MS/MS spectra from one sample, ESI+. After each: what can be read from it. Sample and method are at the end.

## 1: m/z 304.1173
strong (>30%): 140.0706 [C7H10NO2+]
medium (5-30%): 70.0654 [C4H8N+] 72.0810 [C4H10N+] 74.0603 [C3H8NO+] 84.0809 [C5H10N+] 86.0965 [C5H12N+] 94.0652 [C6H8N+] 112.0758 [C6H10NO+] 120.0807 [C8H10N+] 128.0707 [C6H10NO2+] 129.1022 159.1129 172.0757 [C11H10NO+] 200.1071 [C13H14NO+] 217.1339 270.0758 [C15H12NO4+]
weak (<5%): 84.0445 [C4H6NO+] 304.1180 [C16H18NO5+ precursor]
Assignment: Ion formula probably C16H18NO5+. Estimated probability 0.69. Eluted at 81 s.

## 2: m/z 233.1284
strong (>30%): 102.0550 [C4H8NO2+ (*C(C(=O)O)N(C)C)] 188.0706 [C11H10NO2+]
medium (5-30%): 56.9653 74.0603 [C3H8NO+] 84.9597 86.0965 [C5H12N+] 144.0808 [C10H10N+] 146.0601 [C9H8NO+] 178.0095 186.0914 [C12H12NO+] 233.1289 [C13H17N2O2+ precursor]
weak (<5%): 56.0500 70.0654 72.0811 [C4H10N+] 132.1020 165.0505 189.0733 205.0389
Assignment: [M+H]+ of C13H16N2O2, probably 2-(dimethylamino)-3-(1H-indol-3-yl)propanoic acid, CN(C)C(Cc1c[nH]c2ccccc12)C(=O)O. Likely class: Indoles and derivatives. Estimated probability 0.76. Eluted at 77 s.
Candidates for C13H16N2O2 [M+H]+, with the chance of each: 2-(dimethylamino)-3-(1H-indol-3-yl)propanoic acid, CN(C)C(Cc1c[nH]c2ccccc12)C(=O)O (0.76) | something else (0.24)

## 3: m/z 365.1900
strong (>30%): 86.0601 [C4H8NO+] 86.0965 [C5H12N+] 120.0808 [C8H10N+] 132.1019 [C6H14NO2+] 203.1394 [C9H19N2O3+] 245.1494 [C11H21N2O4+]
medium (5-30%): 58.0657 [C3H8N+] 70.0655 [C4H8N+] 72.0811 [C4H10N+] 84.0445 [C4H6NO+] 84.0809 [C5H10N+] 110.0715 129.1024 [C6H13N2O+] 136.0757 [C8H10NO+] 140.0688 157.1337 [C8H17N2O+] 199.1437 [C10H19N2O2+] 281.1495 [C14H21N2O4+]
Assignment: Ion C15H29N2O8+, likely [M+H]+ of C15H28N2O8; structure open. Likely class: Carboxylic acids and derivatives. A better scan would help confirm this. Estimated probability 0.87. Eluted at 69 s.

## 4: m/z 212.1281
strong (>30%): 151.1118 [C10H15O+] 168.1384 [C10H18NO+] 193.1336 194.1177 [C11H16NO2+]
medium (5-30%): 70.0654 [C4H8N+] 72.0811 [C4H10N+] 84.0809 [C5H10N+] 86.0966 [C5H12N+] 100.0757 [C5H10NO+] 112.0757 [C6H10NO+] 113.9638 148.0757 [C9H10NO+] 166.1228 [C10H16NO+] 176.1071 [C11H14NO+] 194.0808 194.1370 195.1227 212.1294 [C11H18NO3+ precursor]
Assignment: Ion C11H18NO3+, likely [M+H]+ of C11H17NO3; structure open. Estimated probability 0.77. Eluted at 40 s.

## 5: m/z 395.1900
strong (>30%): 72.0810 [C4H10N+] 86.0965 [C5H12N+] 120.0808 [C8H10N+] 136.0757 [C8H10NO+]
medium (5-30%): 70.0654 [C4H8N+] 74.0603 [C3H8NO+] 84.0446 [C4H6NO+] 84.0808 [C5H10N+] 116.0705 [C5H10NO2+] 121.0843 128.1068 [C7H14NO+] 129.1023 [C6H13N2O+] 166.0865 [C9H12NO2+] 219.1494 [C13H19N2O+] 233.1497 [C10H21N2O4+] 249.1599 [C14H21N2O2+] 250.1184 [C12H16N3O3+] 275.1600 [C12H23N2O5+]
Assignment: [M+H]+ of C18H26N4O6; a weak lead is Gln-Thr-Phe, CC(O)C(NC(=O)C(N)CCC(N)=O)C(=O)NC(Cc1ccccc1)C(=O)O or something close to it. A better scan would help confirm this. Estimated probability 0.60. Eluted at 78 s.
Candidates for C18H26N4O6 [M+H]+, with the chance of each: Gln-Thr-Phe, CC(O)C(NC(=O)C(N)CCC(N)=O)C(=O)NC(Cc1ccccc1)C(=O)O (0.60) | something else (0.40)

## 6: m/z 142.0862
strong (>30%): 81.0700 [C6H9+] 86.0601 [C4H8NO+] 96.0807 [C6H10N+] 99.0804 [C6H11O+] 100.0756 [C5H10NO+] 113.9636 114.0913 [C6H12NO+] 124.0756 [C7H10NO+] 125.0596 [C7H9O2+] 131.9742 142.0862 [C7H12NO2+ precursor]
medium (5-30%): 55.0547 [C4H7+] 57.0339 [C3H5O+] 72.9373 90.9476 97.0647 [C6H9O+] 98.0600 [C5H8NO+] 99.0440 [C5H7O2+]
Assignment: Ion formula C7H12NO2+; adduct and structure open. Estimated probability 0.99. Eluted at 47 s.

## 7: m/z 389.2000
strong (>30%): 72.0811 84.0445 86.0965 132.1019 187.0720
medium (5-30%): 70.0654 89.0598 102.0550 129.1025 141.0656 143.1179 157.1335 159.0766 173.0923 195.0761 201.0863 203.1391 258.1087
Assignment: Small ions: 173.0923 C7H13N2O3+, 159.0766 C6H11N2O3+, 157.1335 C8H17N2O+, 143.1179 C7H15N2O+, 141.0656 C6H9N2O2+, 132.1019 C6H14NO2+, 129.1025 C6H13N2O+, 102.0550 C4H8NO2+, 89.0598 C4H9O2+, 86.0965 C5H12N+, 84.0445 C4H6NO+, 72.0811 C4H10N+, 70.0654 C4H8N+. Commonly read as 89.0598 (polyethylene glycol unit), 86.0965 (leucine or isoleucine immonium), 84.0445 (glutamate or glutamine fragment), though other structures fit. Eluted at 67 s.

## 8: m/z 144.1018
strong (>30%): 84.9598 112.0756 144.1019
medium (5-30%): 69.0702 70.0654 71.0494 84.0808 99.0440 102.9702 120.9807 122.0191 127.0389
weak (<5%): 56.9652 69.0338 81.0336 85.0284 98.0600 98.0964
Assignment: Ion formula probably C7H14NO2+. Eluted at 58 s.

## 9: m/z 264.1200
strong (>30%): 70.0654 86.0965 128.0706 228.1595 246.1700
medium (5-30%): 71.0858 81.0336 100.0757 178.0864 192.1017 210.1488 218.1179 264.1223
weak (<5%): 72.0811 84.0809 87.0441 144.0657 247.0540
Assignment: Small ions: 128.0706 C6H10NO2+, 100.0757 C5H10NO+, 86.0965 C5H12N+, 81.0336 C5H5O+, 71.0858 C5H11+, 70.0654 C4H8N+. Commonly read as 86.0965 (leucine or isoleucine immonium), 70.0654 (proline immonium), though other structures fit. Eluted at 61 s.

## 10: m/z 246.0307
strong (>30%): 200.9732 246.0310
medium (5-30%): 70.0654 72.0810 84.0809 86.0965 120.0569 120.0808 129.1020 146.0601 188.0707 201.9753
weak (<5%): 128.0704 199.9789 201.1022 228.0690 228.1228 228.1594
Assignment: Ranked ion formulas (unconfirmed): C13H9ClNO2+ 0.11. Neutral losses: C2H7N to 200.9732. Eluted at 59 s.

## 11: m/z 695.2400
strong (>30%): 231.0839 [C8H16NaO6+] 343.1003 [C13H20NaO9+] 487.1430 [C19H28NaO13+] 695.2361 [C27H44NaO19+ precursor]
medium (5-30%): 138.0553 344.1025 551.1912 634.6298
weak (<5%): 86.0964 122.1146 160.9837 379.9418
Assignment: Ion formula probably C27H44NaO19+. Another ion of the same compound would help confirm this. Estimated probability 0.74. Eluted at 83 s.

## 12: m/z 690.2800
strong (>30%): 69.0338 [C4H5O+] 81.0336 [C5H5O+] 109.0285 [C6H5O2+] 127.0391 [C6H7O3+] 141.0548 [C7H9O3+] 173.0446 [C7H9O5+]
medium (5-30%): 61.0288 [C2H5O2+] 83.0492 [C5H7O+] 85.0285 [C4H5O2+] 97.0284 [C5H5O2+] 105.0547 [C4H9O3+] 111.0441 [C6H7O2+] 129.0549 [C6H9O3+] 143.0702 [C7H11O3+] 145.0497 [C6H9O4+] 177.0757 [C7H13O5+] 285.0963 [C13H17O7+] 321.1172 [C13H21O9+]
Assignment: Ion C27H48NO19+, likely [M+NH4]+ of C27H44O19; structure open. Estimated probability 0.72. Eluted at 85 s.
Candidates, with the chance of each: COCC1OC(OC2C3COC2C(O)C(OC)O3)C(O)C(OC2OC3COC(C2O)C3OC2OC(CO)C(O)C(OC)C2O)C1O as [M+NH4]+ (0.14) | C=CCOC1OC(CO)C(O)C(OC2OC(CO)C(O)C(OC3OC(CO)C(O)C(O)C3OC3OC(C)C(O)C(O)C3O)C2N)C1O as [M+H]+ (0.11) | COC1OC(CO)C(OC2OC(C)C(O)C(O)C2O)C(OC2OC(CO)C(O)C(O)C2OC2OC(C)C(O)C(O)C2O)C1NC(C)=O as [M+H]+ (0.08) | C#CCOC1OC(CO)C(OC2OC(CO)C(OC3OC(C)C(O)C(O)C3O)C(O)C2O)C(O)C1OC1OC(C)C(O)C(O)C1O as [M+NH4]+ (0.07) | COC1OC(CO)C(OC2OC(CO)C(O)C(O)C2OC2OC(C)C(O)C(O)C2O)C(OC2OC(C)C(O)C(O)C2O)C1NC(C)=O as [M+H]+ (0.05) | something else (0.55)

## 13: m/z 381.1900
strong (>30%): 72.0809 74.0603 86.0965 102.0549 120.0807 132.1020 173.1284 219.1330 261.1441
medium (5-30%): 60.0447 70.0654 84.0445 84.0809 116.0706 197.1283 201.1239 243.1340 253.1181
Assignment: Small ions: 132.1020 C6H14NO2+, 120.0807 C8H10N+, 116.0706 C5H10NO2+, 102.0549 C4H8NO2+, 86.0965 C5H12N+, 84.0809 C5H10N+, 84.0445 C4H6NO+, 74.0603 C3H8NO+, 72.0809 C4H10N+, 70.0654 C4H8N+, 60.0447 C2H6NO+. Commonly read as 120.0807 (phenylalanine immonium), 86.0965 (leucine or isoleucine immonium), 84.0809 (lysine or pipecolate immonium), though other structures fit. Eluted at 58 s.

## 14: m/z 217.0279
strong (>30%): 121.0396 [C6H5N2O+] 166.9910 185.0016 [C6H5N2O3S+]
medium (5-30%): 72.0810 86.0965 123.0011 [C5H3N2S+] 141.0116 [C5H5N2OS+]
weak (<5%): 70.0655 103.0290 104.0704 111.0010 122.0195 128.0703 154.0861 167.9938 172.0967 178.0094 186.0055
Assignment: Ion formula probably C7H9N2O4S+. Estimated probability 0.60. Eluted at 75 s.

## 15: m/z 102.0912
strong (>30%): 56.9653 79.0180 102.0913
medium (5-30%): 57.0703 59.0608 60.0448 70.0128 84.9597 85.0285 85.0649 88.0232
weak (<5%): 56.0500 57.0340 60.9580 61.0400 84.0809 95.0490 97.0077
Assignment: Ion formula C5H12NO+; adduct and structure open. Eluted at 44 s.

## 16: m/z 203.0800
strong (>30%): 157.0761 [C10H9N2+] 203.0814 [C11H11N2O2+ precursor]
medium (5-30%): 60.0448 [C2H6NO+] 70.0655 84.0445 [C4H6NO+] 86.0965 112.1122 114.0551 [C5H8NO2+] 126.0549 [C6H8NO2+] 129.1385 130.0653 [C9H8N+] 132.1019 138.0551 [C7H8NO2+] 142.0860 156.1746 158.0599 [C10H8NO+] 158.0801
weak (<5%): 128.0705
Assignment: Ion C11H11N2O2+, likely [M+H]+ of C11H10N2O2; structure open. Estimated probability 0.81. Eluted at 77 s.

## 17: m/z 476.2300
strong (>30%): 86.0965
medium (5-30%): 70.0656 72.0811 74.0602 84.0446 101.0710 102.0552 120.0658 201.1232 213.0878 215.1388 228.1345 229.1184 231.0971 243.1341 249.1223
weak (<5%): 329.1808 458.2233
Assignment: Small ions: 120.0658 C4H10NO3+, 102.0552 C4H8NO2+, 101.0710 C4H9N2O+, 86.0965 C5H12N+, 84.0446 C4H6NO+, 74.0602 C3H8NO+, 72.0811 C4H10N+, 70.0656 C4H8N+. Commonly read as 86.0965 (leucine or isoleucine immonium), though other structures fit. Eluted at 62 s.

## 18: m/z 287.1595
strong (>30%): 72.0810 [C4H10N+] 142.0862 [C7H12NO2+]
medium (5-30%): 70.0654 [C4H8N+] 82.0652 [C5H8N+] 84.0808 [C5H10N+] 86.0964 [C5H12N+] 114.0913 [C6H12NO+] 116.0705 [C5H10NO2+] 118.0862 [C5H12NO2+] 129.1021 [C6H13N2O+] 143.1179 [C7H15N2O+] 144.1018 [C7H14NO2+] 171.1128 [C8H15N2O2+] 173.0920 [C7H13N2O3+] 185.1651 [C10H21N2O+] 227.1390 [C11H19N2O3+] 255.1336 [C12H19N2O4+] 287.1598 [C13H23N2O5+ precursor]
Assignment: Ion formula probably C13H23N2O5+. Likely class: Carboxylic acids and derivatives. Estimated probability 0.77. Eluted at 42 s.

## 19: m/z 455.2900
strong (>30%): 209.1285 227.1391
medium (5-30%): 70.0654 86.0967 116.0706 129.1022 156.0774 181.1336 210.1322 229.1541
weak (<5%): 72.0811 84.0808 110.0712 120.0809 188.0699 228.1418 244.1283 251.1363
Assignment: Small ions: 129.1022 C6H13N2O+, 116.0706 C5H10NO2+, 86.0967 C5H12N+, 70.0654 C4H8N+. Eluted at 59 s.

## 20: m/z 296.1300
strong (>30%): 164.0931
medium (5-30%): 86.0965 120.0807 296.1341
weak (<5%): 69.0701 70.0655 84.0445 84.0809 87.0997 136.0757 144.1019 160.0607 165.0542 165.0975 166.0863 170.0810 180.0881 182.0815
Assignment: Small ions: 164.0931 C7H10N5+, 120.0807 C8H10N+, 86.0965 C5H12N+. Commonly read as 86.0965 (leucine or isoleucine immonium), though other structures fit. Eluted at 53 s.

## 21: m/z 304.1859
strong (>30%): 159.1128 [C7H15N2O2+]
medium (5-30%): 60.0447 [C2H6NO+] 72.0810 [C4H10N+] 86.0964 [C5H12N+] 87.0553 [C3H7N2O+] 114.0913 [C6H12NO+] 140.0705 [C7H10NO2+] 145.0971 [C6H13N2O2+] 173.0919 [C7H13N2O3+] 187.1076 [C8H15N2O3+]
weak (<5%): 74.0602 84.0809 100.0757 101.0710 118.0861 [C5H12NO2+] 128.0706 132.1019 160.1165
Assignment: [M+H]+ of C13H25N3O5; a weak lead is Ser-Val-Val, CC(C)C(NC(=O)C(NC(=O)C(N)CO)C(C)C)C(=O)O or something close to it. Estimated probability 0.65. Eluted at 51 s.
Candidates for C13H25N3O5 [M+H]+, with the chance of each: Ser-Val-Val, CC(C)C(NC(=O)C(NC(=O)C(N)CO)C(C)C)C(=O)O (0.65) | something else (0.35)

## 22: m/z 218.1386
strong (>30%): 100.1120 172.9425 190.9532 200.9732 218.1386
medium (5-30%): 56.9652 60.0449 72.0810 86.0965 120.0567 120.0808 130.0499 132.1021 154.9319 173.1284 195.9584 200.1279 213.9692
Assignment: Ion formula probably C10H20NO4+. Much of the strong signal is not assigned to this ion. Eluted at 45 s.

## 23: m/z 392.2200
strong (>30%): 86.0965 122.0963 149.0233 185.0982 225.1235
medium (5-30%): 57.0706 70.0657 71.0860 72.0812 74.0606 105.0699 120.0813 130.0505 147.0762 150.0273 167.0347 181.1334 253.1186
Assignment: Small ions: 147.0762 C5H11N2O3+, 130.0505 C5H8NO3+, 122.0963 C8H12N+, 120.0813 C8H10N+, 105.0699 C8H9+, 86.0965 C5H12N+, 74.0606 C3H8NO+, 72.0812 C4H10N+, 71.0860 C5H11+, 70.0657 C4H8N+, 57.0706 C4H9+. Commonly read as 86.0965 (leucine or isoleucine immonium), though other structures fit. Eluted at 44 s.

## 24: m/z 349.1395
strong (>30%): 86.0965 [C5H12N+] 285.1229 [C16H17N2O3+] 331.1287 [C17H19N2O5+]
medium (5-30%): 70.0655 [C4H8N+] 72.0810 [C4H10N+] 84.0808 [C5H10N+] 91.0542 [C7H7+] 94.0652 [C6H8N+] 110.0713 120.0443 [C7H6NO+] 120.0807 [C8H10N+] 122.0598 [C7H8NO+] 128.0709 [C6H10NO2+] 129.1023 [C6H13N2O+] 166.0498 [C8H8NO3+] 194.0685 [C9H10N2O3+•] 239.1179 [C15H15N2O+] 332.1313
Assignment: Ion C17H21N2O6+, likely [M+H]+ of C17H20N2O6; structure open. Estimated probability 0.73. Eluted at 78 s.

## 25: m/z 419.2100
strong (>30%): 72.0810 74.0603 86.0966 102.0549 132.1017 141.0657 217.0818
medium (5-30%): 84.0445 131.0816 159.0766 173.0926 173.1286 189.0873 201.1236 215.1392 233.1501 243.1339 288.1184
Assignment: Small ions: 173.1286 C8H17N2O2+, 159.0766 C6H11N2O3+, 141.0657 C6H9N2O2+, 131.0816 C5H11N2O2+, 102.0549 C4H8NO2+, 86.0966 C5H12N+, 84.0445 C4H6NO+, 74.0603 C3H8NO+, 72.0810 C4H10N+. Commonly read as 86.0966 (leucine or isoleucine immonium), 84.0445 (glutamate or glutamine fragment), though other structures fit. Eluted at 69 s.

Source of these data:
Source given for the study: environmental samples
MS platform: Q Exactive
Preparation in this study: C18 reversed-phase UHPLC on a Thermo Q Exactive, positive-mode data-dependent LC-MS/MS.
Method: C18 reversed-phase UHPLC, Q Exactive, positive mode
Title: EMP 500 Metabolomics
Tags: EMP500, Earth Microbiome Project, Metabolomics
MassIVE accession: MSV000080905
